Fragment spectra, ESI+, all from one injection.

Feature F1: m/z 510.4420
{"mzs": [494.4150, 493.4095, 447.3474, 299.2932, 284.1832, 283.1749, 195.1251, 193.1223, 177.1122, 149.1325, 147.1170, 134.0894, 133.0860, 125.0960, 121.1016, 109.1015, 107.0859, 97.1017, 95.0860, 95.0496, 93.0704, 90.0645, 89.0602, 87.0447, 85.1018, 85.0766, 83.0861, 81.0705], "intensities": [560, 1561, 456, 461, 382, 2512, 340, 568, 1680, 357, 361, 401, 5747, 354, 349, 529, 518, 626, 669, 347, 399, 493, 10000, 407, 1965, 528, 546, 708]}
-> Low-mass fragments fit 109.1015 C8H13+, 107.0859 C8H11+, 97.1017 C7H13+, 95.0860 C7H11+, 89.0602 C4H9O2+, 85.1018 C6H13+, 85.0766 C4H9N2+, 83.0861 C6H11+, 81.0705 C6H9+. Possible markers: 89.0602 (polyethylene glycol unit). tR 5.9 min.

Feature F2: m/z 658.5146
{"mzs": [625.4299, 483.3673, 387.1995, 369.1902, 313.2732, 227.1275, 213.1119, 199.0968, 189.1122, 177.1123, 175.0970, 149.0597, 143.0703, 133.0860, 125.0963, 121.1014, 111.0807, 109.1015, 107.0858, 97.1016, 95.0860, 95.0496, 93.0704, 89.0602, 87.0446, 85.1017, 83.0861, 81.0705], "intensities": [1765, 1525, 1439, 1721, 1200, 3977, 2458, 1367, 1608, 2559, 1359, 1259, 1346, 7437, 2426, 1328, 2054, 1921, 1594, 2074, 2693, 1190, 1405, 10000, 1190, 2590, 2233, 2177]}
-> Low-mass fragments fit 143.0703 C7H11O3+, 111.0807 C7H11O+, 109.1015 C8H13+, 107.0858 C8H11+, 97.1016 C7H13+, 95.0860 C7H11+, 95.0496 C6H7O+, 93.0704 C7H9+, 89.0602 C4H9O2+, 87.0446 C4H7O2+, 85.1017 C6H13+, 83.0861 C6H11+, 81.0705 C6H9+. Possible markers: 89.0602 (polyethylene glycol unit). tR 5.9 min.

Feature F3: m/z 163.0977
{"mzs": [163.0976, 148.0868, 146.0713, 140.0818, 138.1025, 136.0869, 131.9743, 125.0950, 124.0870, 123.0921, 123.0793, 123.0668, 122.0715, 121.0764, 121.0636, 120.0557, 113.9639, 110.0715, 109.0762, 107.0608, 106.0370, 105.0339, 98.0717, 97.0765, 95.0608, 83.0609, 82.0531, 81.0453], "intensities": [8804, 739, 514, 1031, 272, 2686, 435, 277, 1171, 559, 3225, 794, 8120, 838, 653, 484, 946, 488, 397, 602, 867, 10000, 528, 1182, 1338, 1416, 2439, 3230], "assignment": ["C8H11N4+ (precursor)", "", "C8H8N3+ (NH3 lost)", "", "", "C7H10N3+ (HCN lost)", "", "", "C6H10N3+ (C2HN lost)", "", "", "", "C6H8N3+ (C2H3N lost)", "C7H9N2+ (CH2N2 lost)", "", "C6H6N3+ (C2H5N lost)", "", "C5H8N3+ (C3H3N lost)", "", "C6H7N2+ (C2H4N2 lost)", "", "", "C4H8N3+ (C4H3N lost)", "C5H9N2+ (C3H2N2 lost)", "C5H7N2+ (C3H4N2 lost)", "C4H7N2+ (C4H4N2 lost)", "", "C4H5N2+ (C4H6N2 lost)"]}
-> Composition C8H11N4+; not identified further. tR 5.9 min.

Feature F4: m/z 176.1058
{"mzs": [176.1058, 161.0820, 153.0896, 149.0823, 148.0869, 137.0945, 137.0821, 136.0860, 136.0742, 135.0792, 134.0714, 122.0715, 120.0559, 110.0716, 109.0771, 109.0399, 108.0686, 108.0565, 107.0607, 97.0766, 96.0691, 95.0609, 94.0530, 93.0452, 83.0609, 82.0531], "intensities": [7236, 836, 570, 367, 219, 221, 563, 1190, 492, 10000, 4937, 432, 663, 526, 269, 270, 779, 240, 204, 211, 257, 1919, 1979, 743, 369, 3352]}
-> Low-mass fragments fit 161.0820 C8H9N4+, 137.0821 C6H9N4+, 134.0714 C7H8N3+, 120.0559 C6H6N3+, 110.0716 C5H8N3+. tR 5.9 min.

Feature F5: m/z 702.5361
{"mzs": [685.5031, 483.3663, 313.2732, 227.1310, 189.1143, 177.1145, 167.1067, 151.1134, 149.0961, 133.0860, 125.0963, 123.0806, 121.1014, 117.0913, 111.0808, 109.1015, 109.0664, 107.0858, 97.1018, 95.0859, 95.0496, 93.0703, 89.0603, 87.0447, 85.1018, 85.0767, 83.0862, 81.0705], "intensities": [832, 1207, 1086, 1652, 1004, 2374, 1235, 768, 1313, 6680, 1884, 1006, 1094, 1669, 1199, 1360, 881, 1442, 1407, 1992, 998, 1201, 10000, 1475, 3296, 1216, 1216, 1559], "assignment": ["", "", "C19H37O3+", "C15H17NO+•", "C12H15NO+•", "C11H15NO+•", "C10H15O2+", "", "", "", "", "", "", "C6H13O2+", "C7H11O+", "C8H13+", "", "C8H11+", "C7H13+", "C7H11+", "C6H7O+", "C7H9+", "C4H9O2+", "C4H7O2+", "C6H13+", "", "C6H11+", "C6H9+"]}
-> Ion formula probably C35H76NO12+. tR 5.9 min.

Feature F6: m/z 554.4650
{"mzs": [521.3837, 447.3449, 327.2013, 313.2730, 283.1529, 227.1277, 195.1382, 193.1221, 177.1142, 175.1114, 163.1118, 135.1169, 133.1010, 133.0860, 121.1013, 111.0807, 109.1014, 107.0859, 101.0601, 99.0445, 97.1026, 95.0860, 93.0704, 89.0602, 85.1017, 85.0774, 83.0861, 81.0705], "intensities": [3149, 1246, 1426, 4734, 1438, 3689, 1747, 1373, 1938, 1224, 2386, 2172, 1436, 6162, 1346, 1469, 2223, 2026, 1674, 1802, 1305, 3140, 1798, 10000, 2812, 1733, 1707, 2629], "assignment": ["", "", "C14H31O8+", "", "", "C12H19O4+", "C12H19O2+", "C12H17O2+", "", "C12H15O+", "C11H15O+", "C10H15+", "", "", "", "C7H11O+", "C8H13+", "C8H11+", "C5H9O2+", "C5H7O2+", "", "C7H11+", "C7H9+", "", "C6H13+", "", "C6H11+", "C6H9+"]}
-> Ion formula probably C29H64NO8+. This scan alone may not settle the call. tR 5.9 min.
Chance of each structure for C29H60O8 [M+NH4]+: CCCCCCCCCCCCCCCOCCOCCOCCOCCOCCOCCOCCO 26% | CC(C)CCCC(C)CCCC(C)CCOCCOCCOCCOCCOCCOCCOCCO 3% | none of these 71%

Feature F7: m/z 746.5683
{"mzs": [746.5731, 621.4516, 447.3554, 435.3321, 313.2772, 227.1273, 189.1144, 177.1119, 137.1322, 135.0823, 133.1026, 133.0860, 125.0964, 123.0819, 121.1025, 117.0924, 111.0818, 109.1014, 107.0859, 97.1018, 95.0860, 93.0712, 89.0602, 87.0447, 85.1017, 85.0767, 83.0861, 81.0704], "intensities": [745, 1353, 858, 792, 811, 2235, 1707, 1895, 1249, 729, 931, 6011, 2031, 795, 995, 1022, 1102, 1606, 1368, 1735, 3118, 738, 10000, 1730, 2764, 1653, 1384, 1316], "assignment": ["C41H81NO8P+ (precursor)", "", "", "", "", "C12H19O4+", "C12H15NO+•", "", "C10H17+", "", "", "", "", "", "", "", "", "C8H13+", "C8H11+", "C7H13+", "C7H11+", "", "", "C4H7O2+", "C6H13+", "", "C6H11+", "C6H9+"]}
-> Ion formula probably C41H81NO8P+. This scan alone may not settle the call. tR 5.9 min.

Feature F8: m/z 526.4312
{"mzs": [510.4044, 509.4051, 465.3616, 327.2005, 247.1325, 209.1171, 191.1063, 177.1121, 167.1088, 161.0962, 153.0914, 149.0962, 133.0860, 123.0806, 119.0858, 111.0808, 109.1015, 109.0651, 99.0444, 97.1016, 97.0652, 95.0860, 95.0495, 93.0703, 90.0636, 89.0602, 85.1017, 81.0705], "intensities": [602, 1735, 490, 1608, 734, 1035, 577, 2346, 645, 486, 462, 518, 6787, 491, 462, 472, 615, 682, 517, 801, 518, 1129, 566, 594, 588, 10000, 2468, 989], "assignment": ["", "C27H57O8+ (NH3 lost)", "", "C14H31O8+", "", "C12H17O3+", "C12H15O2+", "", "", "C11H13O+", "", "", "", "", "C9H11+", "C7H11O+", "C8H13+", "C7H9O+", "C5H7O2+", "C7H13+", "C6H9O+", "C7H11+", "C6H7O+", "C7H9+", "", "", "C6H13+", "C6H9+"]}
-> Likely formula C27H56O8 ([M+NH4]+, ion C27H60NO8+). Likely class: Organooxygen compounds. This scan alone may not settle the call. tR 5.9 min.
Chance of each structure for C27H56O8 [M+NH4]+: CCCCCCCCCCCCCOCCOCCOCCOCCOCCOCCOCCO 30% | CC(C)CCCCCCCCCCOCCOCCOCCOCCOCCOCCOCCO 14% | none of these 56%

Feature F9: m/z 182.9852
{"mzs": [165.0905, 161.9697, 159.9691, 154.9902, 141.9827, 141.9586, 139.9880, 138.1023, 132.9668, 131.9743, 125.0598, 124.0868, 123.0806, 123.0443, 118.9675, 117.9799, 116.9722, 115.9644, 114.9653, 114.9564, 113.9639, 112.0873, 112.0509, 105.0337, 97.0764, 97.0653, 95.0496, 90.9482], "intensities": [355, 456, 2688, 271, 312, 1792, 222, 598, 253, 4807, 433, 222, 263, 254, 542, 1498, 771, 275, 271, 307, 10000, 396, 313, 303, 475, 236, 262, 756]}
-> Likely inorganic or metal-containing ion. tR 5.9 min.

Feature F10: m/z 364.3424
{"mzs": [348.3245, 347.3152, 243.1017, 152.1016, 151.0964, 149.1340, 133.0860, 123.1185, 119.0870, 111.1178, 109.1015, 107.0871, 107.0708, 97.1025, 95.0860, 90.0644, 89.0602, 85.1025, 83.0867, 81.0711], "intensities": [493, 2097, 327, 535, 7749, 217, 2339, 476, 213, 201, 1531, 470, 889, 623, 744, 554, 10000, 1948, 432, 578], "assignment": ["", "C20H43O4+ (NH3 lost)", "", "", "C6H15O4+", "", "", "", "", "", "C8H13+", "", "C4H11O3+", "", "C7H11+", "", "", "", "", ""]}
-> Tentatively 2-[2-(2-tetradecoxyethoxy)ethoxy]ethanol, CCCCCCCCCCCCCCOCCOCCOCCO or a related isomer (C20H42O4, [M+NH4]+). Likely class: Organooxygen compounds. tR 6.0 min.
Chance of each structure for C20H42O4 [M+NH4]+: 2-[2-(2-tetradecoxyethoxy)ethoxy]ethanol, CCCCCCCCCCCCCCOCCOCCOCCO 59% | none of these 41%

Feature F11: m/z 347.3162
{"mzs": [161.1336, 151.0963, 133.0860, 123.1184, 121.1029, 109.1021, 107.0867, 107.0711, 97.1022, 95.0868, 93.0709, 90.0642, 89.0602, 85.1017, 83.0866, 81.0708], "intensities": [224, 3218, 1525, 254, 235, 376, 250, 403, 292, 667, 232, 260, 10000, 1472, 338, 341], "assignment": ["", "C6H15O4+", "", "", "", "", "", "C4H11O3+", "", "", "", "", "", "C6H13+", "", ""]}
-> Ion formula probably C20H43O4+. Possibly formed in the source. tR 6.0 min.

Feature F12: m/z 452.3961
{"mzs": [447.3544, 436.3719, 435.3690, 285.2825, 240.1558, 239.1486, 195.1251, 179.1089, 177.1119, 151.0985, 134.0913, 133.0860, 111.1176, 111.0817, 109.1016, 109.0662, 107.0869, 107.0717, 97.1025, 95.0859, 93.0713, 90.0643, 89.0602, 87.0452, 85.1017, 83.0868, 81.0712], "intensities": [310, 948, 2651, 368, 315, 1903, 277, 373, 1040, 460, 402, 5269, 224, 291, 668, 374, 361, 341, 570, 753, 463, 442, 10000, 323, 1676, 472, 496], "assignment": ["", "", "C24H51O6+ (NH3 lost)", "", "", "C10H23O6+", "", "", "", "", "", "", "", "", "C8H13+", "", "", "", "", "C7H11+", "", "", "", "", "C6H13+", "", ""]}
-> Tentatively CCCCCCCCCCCCCCOCCOCCOCCOCCOCCO or a related isomer (C24H50O6, [M+NH4]+). Likely class: Organooxygen compounds. tR 6.0 min.
Chance of each structure for C24H50O6 [M+NH4]+: CCCCCCCCCCCCCCOCCOCCOCCOCCOCCO 53% | none of these 47%

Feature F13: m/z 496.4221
{"mzs": [480.3980, 479.3941, 447.3549, 285.2779, 284.1818, 283.1750, 239.1518, 177.1122, 153.0924, 134.0908, 133.0860, 117.0923, 111.1184, 109.1026, 107.0869, 107.0715, 99.1178, 99.0449, 97.1017, 95.0858, 93.0711, 90.0644, 89.0602, 87.0446, 85.1018, 85.0773, 83.0863, 81.0705], "intensities": [646, 1824, 403, 527, 280, 1321, 276, 1550, 246, 341, 5498, 336, 348, 343, 306, 229, 222, 215, 576, 463, 272, 454, 10000, 442, 1821, 392, 508, 463], "assignment": ["", "C26H55O7+ (NH3 lost)", "", "", "", "C12H27O7+", "", "", "", "", "", "", "", "", "", "", "", "", "C7H13+", "C7H11+", "", "", "", "C4H7O2+", "C6H13+", "", "C6H11+", "C6H9+"]}
-> Tentatively 3,6,9,12,15,18-Hexaoxadotriacontan-1-ol, CCCCCCCCCCCCCCOCCOCCOCCOCCOCCOCCO or a related isomer (C26H54O7, [M+NH4]+). Likely class: Organooxygen compounds. tR 6.0 min.
Chance of each structure for C26H54O7 [M+NH4]+: 3,6,9,12,15,18-Hexaoxadotriacontan-1-ol, CCCCCCCCCCCCCCOCCOCCOCCOCCOCCOCCO 58% | none of these 42%

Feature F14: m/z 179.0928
{"mzs": [179.0928, 163.0974, 162.1023, 161.0820, 157.9736, 155.9747, 139.9878, 139.0977, 139.0613, 138.1023, 138.0866, 138.0660, 137.0822, 136.0869, 129.9790, 122.0716, 120.0558, 116.9721, 113.9639, 112.0873, 111.9686, 111.0920, 110.0716, 109.0763, 97.0764, 96.0559, 95.0608, 81.0453], "intensities": [2039, 424, 577, 617, 373, 576, 612, 986, 669, 1506, 646, 548, 10000, 1787, 492, 737, 708, 1217, 510, 1073, 1126, 598, 1586, 488, 1009, 661, 2030, 430], "assignment": ["C8H11N4O+ (precursor)", "", "", "C8H9N4+ (H2O lost)", "", "", "", "", "C5H7N4O+ (C3H4 lost)", "", "", "C6H8N3O+ (C2H3N lost)", "C6H9N4+ (C2H2O lost)", "C7H10N3+ (HNCO lost)", "", "C6H8N3+ (C2H3NO lost)", "C6H6N3+ (C2H5NO lost)", "", "", "C5H10N3+ (C3HNO lost)", "", "C6H11N2+ (C2N2O lost)", "C5H8N3+ (C3H3NO lost)", "C6H9N2+ (C2H2N2O lost)", "C5H9N2+ (C3H2N2O lost)", "C4H6N3+ (C4H5NO lost)", "C5H7N2+ (C3H4N2O lost)", "C4H5N2+ (C4H6N2O lost)"]}
-> Likely formula C8H10N4O ([M+H]+, ion C8H11N4O+). tR 6.1 min.

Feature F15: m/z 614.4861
{"mzs": [597.4608, 455.3799, 415.2541, 177.1121, 153.0914, 151.1133, 133.0860, 125.0962, 123.0820, 121.1014, 117.0912, 111.0809, 110.0717, 109.1016, 109.0650, 107.0860, 101.0715, 99.0455, 97.1016, 95.0859, 95.0494, 93.0704, 89.0602, 87.0445, 85.1017, 85.0765, 83.0862, 81.0705], "intensities": [1073, 579, 800, 2321, 745, 596, 6787, 1183, 546, 587, 806, 687, 845, 840, 687, 947, 609, 734, 956, 1287, 614, 864, 10000, 844, 2289, 1616, 822, 1274], "assignment": ["", "", "C18H39O10+", "C8H17O4+", "", "", "", "", "", "", "C6H13O2+", "C7H11O+", "", "C8H13+", "C7H9O+", "C8H11+", "", "", "C7H13+", "C7H11+", "C6H7O+", "C7H9+", "C4H9O2+", "C4H7O2+", "C6H13+", "", "C6H11+", "C6H9+"]}
-> Ion formula probably C31H68NO10+. This scan alone may not settle the call. tR 6.1 min.

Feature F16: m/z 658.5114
{"mzs": [641.4808, 625.4772, 579.4396, 483.3697, 385.2294, 313.2737, 227.1272, 189.1126, 177.1122, 167.1089, 151.1136, 149.0962, 137.1326, 133.0859, 125.0961, 117.0914, 109.1027, 107.0857, 101.0601, 97.1016, 95.0859, 93.0702, 89.0602, 87.0447, 85.1017, 85.0766, 83.0861, 81.0705], "intensities": [851, 649, 2207, 725, 645, 1256, 1826, 1389, 2202, 644, 647, 978, 1157, 6499, 1851, 1085, 1178, 1244, 878, 1247, 2205, 749, 10000, 735, 2527, 1707, 1190, 1420], "assignment": ["", "", "", "", "", "C19H37O3+", "C12H19O4+", "C9H17O4+", "C8H17O4+", "", "", "", "C10H17+", "", "", "C6H13O2+", "", "C8H11+", "C5H9O2+", "C7H13+", "C7H11+", "C7H9+", "C4H9O2+", "C4H7O2+", "C6H13+", "", "C6H11+", "C6H9+"]}
-> Tentatively C13-Alcohol-10-ethoxylate, CCCCCCCCCCCCCOCCOCCOCCOCCOCCOCCOCCOCCOCCOCCO or a related isomer (C33H68O11, [M+NH4]+). This scan alone may not settle the call. tR 6.1 min.
Chance of each structure for C33H68O11 [M+NH4]+: C13-Alcohol-10-ethoxylate, CCCCCCCCCCCCCOCCOCCOCCOCCOCCOCCOCCOCCOCCOCCO 29% | CC(C)CCCCCCCCCCOCCOCCOCCOCCOCCOCCOCCOCCOCCOCCO 3% | none of these 68%

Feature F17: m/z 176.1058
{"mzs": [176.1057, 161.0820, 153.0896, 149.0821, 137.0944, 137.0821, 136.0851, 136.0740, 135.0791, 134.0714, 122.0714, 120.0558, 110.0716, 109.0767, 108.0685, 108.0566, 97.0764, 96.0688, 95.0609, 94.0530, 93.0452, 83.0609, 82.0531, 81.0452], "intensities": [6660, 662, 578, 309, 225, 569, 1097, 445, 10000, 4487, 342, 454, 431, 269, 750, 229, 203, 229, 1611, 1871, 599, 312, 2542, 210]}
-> Low-mass fragments fit 161.0820 C8H9N4+, 137.0821 C6H9N4+, 134.0714 C7H8N3+. tR 6.1 min.

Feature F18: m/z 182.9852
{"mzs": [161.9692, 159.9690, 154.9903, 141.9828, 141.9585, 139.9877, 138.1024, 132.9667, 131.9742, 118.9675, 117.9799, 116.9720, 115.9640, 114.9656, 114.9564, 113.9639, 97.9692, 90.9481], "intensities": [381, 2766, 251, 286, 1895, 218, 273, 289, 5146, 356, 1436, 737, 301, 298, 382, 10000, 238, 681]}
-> Likely inorganic or metal-containing ion. tR 6.1 min.

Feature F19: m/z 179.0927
{"mzs": [179.0926, 163.0973, 162.1024, 161.0822, 157.9736, 155.9747, 139.9878, 139.0977, 139.0614, 138.1023, 138.0865, 138.0659, 137.1072, 137.0821, 136.0869, 129.9789, 122.0714, 120.0559, 116.9721, 113.9639, 112.0872, 111.9686, 111.0918, 110.0716, 98.0716, 97.0765, 96.0560, 95.0608], "intensities": [2173, 429, 486, 610, 440, 453, 953, 857, 557, 1273, 727, 446, 408, 10000, 1512, 761, 730, 596, 2004, 695, 914, 1359, 473, 1483, 381, 830, 690, 2328], "assignment": ["C8H11N4O+ (precursor)", "", "", "C8H9N4+ (H2O lost)", "", "", "", "", "C5H7N4O+ (C3H4 lost)", "", "", "C6H8N3O+ (C2H3N lost)", "", "C6H9N4+ (C2H2O lost)", "C7H10N3+ (HNCO lost)", "", "C6H8N3+ (C2H3NO lost)", "C6H6N3+ (C2H5NO lost)", "", "", "C5H10N3+ (C3HNO lost)", "", "C6H11N2+ (C2N2O lost)", "C5H8N3+ (C3H3NO lost)", "", "C5H9N2+ (C3H2N2O lost)", "C4H6N3+ (C4H5NO lost)", "C5H7N2+ (C3H4N2O lost)"]}
-> Likely formula C8H10N4O ([M+H]+, ion C8H11N4O+). tR 6.2 min.

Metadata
Source given for the study: drinking fountain
MS platform: Q Exactive
Preparation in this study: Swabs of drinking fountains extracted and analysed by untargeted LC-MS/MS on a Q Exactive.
Setting: public drinking fountain
Material: drinking fountain swab
Dataset: Wide MS Course Human Habitat Group 5
MassIVE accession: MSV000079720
